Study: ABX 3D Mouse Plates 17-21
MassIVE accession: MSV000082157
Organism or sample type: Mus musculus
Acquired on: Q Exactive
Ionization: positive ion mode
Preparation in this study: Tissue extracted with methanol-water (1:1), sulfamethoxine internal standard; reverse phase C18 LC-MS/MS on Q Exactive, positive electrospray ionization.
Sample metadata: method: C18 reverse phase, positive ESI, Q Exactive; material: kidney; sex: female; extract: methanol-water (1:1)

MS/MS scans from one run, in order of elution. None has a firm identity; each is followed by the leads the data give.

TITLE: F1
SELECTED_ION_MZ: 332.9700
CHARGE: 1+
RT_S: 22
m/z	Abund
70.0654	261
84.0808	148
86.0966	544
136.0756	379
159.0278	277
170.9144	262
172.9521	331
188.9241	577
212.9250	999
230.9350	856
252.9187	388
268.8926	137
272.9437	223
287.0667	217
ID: Likely inorganic or metal-containing ion. Estimated probability 0.65.

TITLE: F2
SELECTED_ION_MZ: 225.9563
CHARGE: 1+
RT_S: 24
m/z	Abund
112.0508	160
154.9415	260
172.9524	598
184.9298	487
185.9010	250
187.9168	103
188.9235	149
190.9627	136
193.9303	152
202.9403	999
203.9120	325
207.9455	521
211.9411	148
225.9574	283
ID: Likely inorganic or metal-containing ion. Estimated probability 0.65.

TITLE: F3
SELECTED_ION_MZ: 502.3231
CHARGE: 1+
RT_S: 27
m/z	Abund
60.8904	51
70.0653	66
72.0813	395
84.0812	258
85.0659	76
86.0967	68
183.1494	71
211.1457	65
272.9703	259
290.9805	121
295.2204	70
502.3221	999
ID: Small ions: 86.0967 C5H12N+, 84.0812 C5H10N+, 72.0813 C4H10N+, 70.0653 C4H8N+. Often a marker: 86.0967 (leucine or isoleucine immonium), 84.0812 (lysine or pipecolate immonium), 70.0653 (proline immonium); isomers are possible.

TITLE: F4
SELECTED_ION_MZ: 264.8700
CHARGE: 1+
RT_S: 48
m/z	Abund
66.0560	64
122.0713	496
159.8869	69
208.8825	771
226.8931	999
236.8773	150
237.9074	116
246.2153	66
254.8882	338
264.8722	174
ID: Likely inorganic or metal-containing ion. Estimated probability 0.80.

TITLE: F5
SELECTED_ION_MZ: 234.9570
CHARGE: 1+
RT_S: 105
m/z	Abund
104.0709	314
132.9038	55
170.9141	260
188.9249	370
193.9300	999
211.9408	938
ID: Likely inorganic or metal-containing ion. Estimated probability 0.80.

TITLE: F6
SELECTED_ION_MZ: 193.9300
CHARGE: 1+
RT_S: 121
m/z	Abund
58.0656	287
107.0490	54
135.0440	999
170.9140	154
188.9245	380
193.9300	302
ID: No annotation.

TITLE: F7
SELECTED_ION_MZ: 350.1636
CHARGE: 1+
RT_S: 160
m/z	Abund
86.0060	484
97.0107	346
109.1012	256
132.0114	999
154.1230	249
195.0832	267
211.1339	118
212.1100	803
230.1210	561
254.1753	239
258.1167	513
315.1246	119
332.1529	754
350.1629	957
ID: Ion C15H28NO6S+, likely [M+H]+ of C15H27NO6S; structure open. Estimated probability 0.89.
Fragment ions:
  86.0060: C3H4NS+
  97.0107: C5H5S+
  109.1012: C8H13+
  132.0114: C4H6NO2S+
  154.1230: C9H16NO+
  212.1100: C11H18NOS+
  230.1210: C11H20NO2S+
  254.1753: C14H24NO3+ (CH4O3S lost)
  258.1167: C12H20NO3S+ (C3H8O3 lost)
  332.1529: C15H26NO5S+ (H2O lost)
  350.1629: C15H28NO6S+ precursor
Possible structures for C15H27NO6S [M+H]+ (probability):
  O=C(CCCCCCCC1NC(C(=O)O)CS1)OCC(O)CO (in silico): 0.21
  other: 0.79

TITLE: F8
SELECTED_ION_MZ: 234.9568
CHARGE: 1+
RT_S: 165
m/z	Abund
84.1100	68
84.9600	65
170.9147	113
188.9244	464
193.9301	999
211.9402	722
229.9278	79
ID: Likely inorganic or metal-containing ion. Estimated probability 0.80.

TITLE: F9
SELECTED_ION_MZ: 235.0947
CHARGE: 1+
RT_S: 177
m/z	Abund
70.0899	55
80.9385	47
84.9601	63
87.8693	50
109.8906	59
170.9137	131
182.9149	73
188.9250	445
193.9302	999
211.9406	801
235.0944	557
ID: Likely inorganic or metal-containing ion. Estimated probability 0.80.

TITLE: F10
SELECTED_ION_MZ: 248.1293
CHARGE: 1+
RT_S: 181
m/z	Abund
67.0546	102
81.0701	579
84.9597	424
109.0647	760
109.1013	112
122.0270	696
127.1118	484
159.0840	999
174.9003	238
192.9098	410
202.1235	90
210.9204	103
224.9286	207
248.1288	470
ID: Ion formula probably C14H18NO3+. Some main peaks are unassigned, so the spectrum may be mixed.

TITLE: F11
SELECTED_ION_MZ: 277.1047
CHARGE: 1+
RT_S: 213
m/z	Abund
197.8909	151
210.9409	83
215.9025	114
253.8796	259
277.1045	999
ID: Ion formula probably C13H18NaO5+. Another ion of the same compound would help confirm this.

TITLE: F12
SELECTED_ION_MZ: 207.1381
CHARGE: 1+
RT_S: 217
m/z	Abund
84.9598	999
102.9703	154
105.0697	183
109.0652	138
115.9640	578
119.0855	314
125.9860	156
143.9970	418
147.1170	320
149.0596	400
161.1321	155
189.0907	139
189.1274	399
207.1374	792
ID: Ion formula probably C13H19O2+. Another ion of the same compound would help confirm this.

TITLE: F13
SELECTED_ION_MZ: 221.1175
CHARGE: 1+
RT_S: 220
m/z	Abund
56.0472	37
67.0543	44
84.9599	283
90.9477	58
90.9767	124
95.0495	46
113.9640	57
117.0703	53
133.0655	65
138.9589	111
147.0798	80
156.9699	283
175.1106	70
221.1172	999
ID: Ion formula probably C13H17O3+. The call may need more than this one scan.

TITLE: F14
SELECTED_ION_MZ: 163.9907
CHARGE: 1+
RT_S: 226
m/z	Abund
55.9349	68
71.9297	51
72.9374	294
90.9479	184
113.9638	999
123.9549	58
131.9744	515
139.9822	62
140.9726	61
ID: Likely inorganic or metal-containing ion. Estimated probability 0.80.

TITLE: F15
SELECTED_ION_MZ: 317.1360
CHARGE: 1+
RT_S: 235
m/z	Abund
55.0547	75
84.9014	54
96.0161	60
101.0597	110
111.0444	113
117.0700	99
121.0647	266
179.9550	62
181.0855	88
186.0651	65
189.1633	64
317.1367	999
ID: Small ions: 121.0647 C8H9O+, 117.0700 C9H9+, 111.0444 C6H7O2+, 101.0597 C5H9O2+, 55.0547 C4H7+. Tentative formulas, best first: C11H26O8P+ (score 0.41, explains 70%); C16H22NaO5+ (score 0.12, explains 78%).

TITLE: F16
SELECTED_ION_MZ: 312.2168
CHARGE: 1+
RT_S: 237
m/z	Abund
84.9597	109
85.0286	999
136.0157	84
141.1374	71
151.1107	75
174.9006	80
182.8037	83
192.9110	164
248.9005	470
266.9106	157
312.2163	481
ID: Ion formula C17H30NO4+; adduct and structure open. A better scan would help confirm this. Estimated probability 0.98.
Fragment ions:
  85.0286: C4H5O2+
  312.2163: C17H30NO4+ precursor

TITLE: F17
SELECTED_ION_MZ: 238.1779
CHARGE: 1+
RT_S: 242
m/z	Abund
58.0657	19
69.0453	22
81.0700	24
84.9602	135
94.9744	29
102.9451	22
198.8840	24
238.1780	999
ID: Small ions: 58.0657 C3H8N+.

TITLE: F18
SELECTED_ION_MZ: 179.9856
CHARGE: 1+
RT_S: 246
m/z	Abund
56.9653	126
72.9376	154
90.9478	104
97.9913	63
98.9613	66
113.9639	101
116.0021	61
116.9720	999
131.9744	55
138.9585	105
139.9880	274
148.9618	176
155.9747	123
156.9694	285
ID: Reads as iron adduct ion (FeC5H6N3O+). Estimated probability 0.97.

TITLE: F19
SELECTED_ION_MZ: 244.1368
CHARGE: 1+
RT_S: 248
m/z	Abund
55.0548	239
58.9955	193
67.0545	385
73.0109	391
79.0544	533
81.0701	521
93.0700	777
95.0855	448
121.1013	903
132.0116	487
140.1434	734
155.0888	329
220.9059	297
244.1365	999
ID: Ion C12H22NO2S+, likely [M+H]+ of C12H21NO2S; structure open. Estimated probability 0.84.
Fragment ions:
  55.0548: C4H7+
  58.9955: C2H3S+
  67.0545: C5H7+
  73.0109: C3H5S+
  79.0544: C6H7+
  81.0701: C6H9+
  93.0700: C7H9+
  95.0855: C7H11+
  121.1013: C9H13+
  132.0116: C4H6NO2S+
  140.1434: C9H18N+
  155.0888: C9H15S+ (C3H7NO2 lost)
  244.1365: C12H22NO2S+ precursor
Possible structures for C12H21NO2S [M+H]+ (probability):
  CCCCCC=CCC1NC(C(=O)O)CS1 (in silico): 0.17
  CC(C)=CCCC(C)C1NC(C(=O)O)CS1: 0.04
  other: 0.79

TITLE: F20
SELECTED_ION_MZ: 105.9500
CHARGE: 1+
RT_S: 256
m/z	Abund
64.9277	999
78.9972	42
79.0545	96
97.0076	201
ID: Likely inorganic or metal-containing ion. Estimated probability 0.80.

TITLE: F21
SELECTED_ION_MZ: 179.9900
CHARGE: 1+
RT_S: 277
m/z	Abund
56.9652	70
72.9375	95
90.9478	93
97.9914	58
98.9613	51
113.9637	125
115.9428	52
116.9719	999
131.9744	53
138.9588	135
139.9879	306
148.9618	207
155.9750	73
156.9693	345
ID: Likely inorganic or metal-containing ion. Estimated probability 0.80.

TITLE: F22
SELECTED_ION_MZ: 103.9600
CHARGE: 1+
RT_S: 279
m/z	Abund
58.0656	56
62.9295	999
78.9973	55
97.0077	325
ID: Likely inorganic or metal-containing ion. Estimated probability 0.80.

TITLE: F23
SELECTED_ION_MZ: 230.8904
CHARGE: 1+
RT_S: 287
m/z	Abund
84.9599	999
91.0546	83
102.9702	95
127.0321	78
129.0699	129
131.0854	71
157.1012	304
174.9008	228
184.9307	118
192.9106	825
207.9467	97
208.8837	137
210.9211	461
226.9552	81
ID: Likely inorganic or metal-containing ion. Estimated probability 0.80.

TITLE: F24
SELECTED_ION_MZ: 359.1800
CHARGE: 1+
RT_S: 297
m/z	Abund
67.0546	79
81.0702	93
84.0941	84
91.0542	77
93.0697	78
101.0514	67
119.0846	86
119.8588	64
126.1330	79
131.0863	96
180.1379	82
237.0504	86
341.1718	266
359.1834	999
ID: Small ions: 93.0697 C7H9+, 91.0542 C7H7+, 81.0702 C6H9+, 67.0546 C5H7+. Often a marker: 91.0542 (benzyl or tropylium); isomers are possible.

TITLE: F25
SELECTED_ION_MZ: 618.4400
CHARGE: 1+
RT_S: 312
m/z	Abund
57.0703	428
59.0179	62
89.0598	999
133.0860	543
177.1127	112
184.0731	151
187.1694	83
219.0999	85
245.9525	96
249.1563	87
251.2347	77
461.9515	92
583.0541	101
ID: Tentatively CCCCCCCOCCOCCOCCOCCOCCOCCOCCOCCOCCOCCOCCO (C29H60O12, [M+NH4]+). Class: Organooxygen compounds. Estimated probability 0.60.
Fragment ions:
  57.0703: C4H9+
  89.0598: C4H9O2+
  133.0860: C6H13O3+
  177.1127: C8H17O4+
  184.0731: C9H12O4+•
  187.1694: C11H23O2+
Possible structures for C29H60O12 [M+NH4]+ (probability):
  CCCCCCCOCCOCCOCCOCCOCCOCCOCCOCCOCCOCCOCCO: 0.60
  other: 0.40

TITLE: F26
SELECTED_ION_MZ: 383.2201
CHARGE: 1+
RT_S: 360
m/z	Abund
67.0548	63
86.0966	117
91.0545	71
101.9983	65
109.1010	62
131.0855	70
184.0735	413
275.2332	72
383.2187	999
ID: Small ions: 131.0855 C10H11+, 109.1010 C8H13+, 91.0545 C7H7+, 86.0966 C5H12N+, 67.0548 C5H7+. Often a marker: 91.0545 (benzyl or tropylium); isomers are possible.

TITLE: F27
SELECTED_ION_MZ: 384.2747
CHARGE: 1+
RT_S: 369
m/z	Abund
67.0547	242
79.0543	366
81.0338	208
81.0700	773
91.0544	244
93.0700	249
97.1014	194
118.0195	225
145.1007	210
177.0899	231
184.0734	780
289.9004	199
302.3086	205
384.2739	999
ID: Small ions: 145.1007 C11H13+, 97.1014 C7H13+, 93.0700 C7H9+, 91.0544 C7H7+, 81.0700 C6H9+, 81.0338 C5H5O+, 79.0543 C6H7+, 67.0547 C5H7+. Often a marker: 91.0544 (benzyl or tropylium); isomers are possible.

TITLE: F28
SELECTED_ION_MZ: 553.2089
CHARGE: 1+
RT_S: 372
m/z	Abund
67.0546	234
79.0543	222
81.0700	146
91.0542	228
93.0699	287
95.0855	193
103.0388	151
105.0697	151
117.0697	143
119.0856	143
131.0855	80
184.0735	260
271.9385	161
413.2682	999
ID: Small ions: 131.0855 C10H11+, 119.0856 C9H11+, 117.0697 C9H9+, 105.0697 C8H9+, 103.0388 C4H7O3+, 95.0855 C7H11+, 93.0699 C7H9+, 91.0542 C7H7+, 81.0700 C6H9+, 79.0543 C6H7+, 67.0546 C5H7+. Often a marker: 91.0542 (benzyl or tropylium); isomers are possible.

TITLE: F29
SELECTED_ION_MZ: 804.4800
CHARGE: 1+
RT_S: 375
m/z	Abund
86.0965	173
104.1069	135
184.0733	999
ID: Small ions: 104.1069 C5H14NO+, 86.0965 C5H12N+.
